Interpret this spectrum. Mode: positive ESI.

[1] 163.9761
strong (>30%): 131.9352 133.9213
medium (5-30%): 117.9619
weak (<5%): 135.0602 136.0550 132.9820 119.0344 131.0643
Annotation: Likely inorganic or metal-containing ion. This scan alone may not settle the call. Eluted at 18.3 min.

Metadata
Instrument: LTQ Orbitrap Velos (Thermo Scientific)
This injection: run type: pooled QC
Project: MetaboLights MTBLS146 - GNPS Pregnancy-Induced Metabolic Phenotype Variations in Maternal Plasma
Tags: Homo sapiens
MassIVE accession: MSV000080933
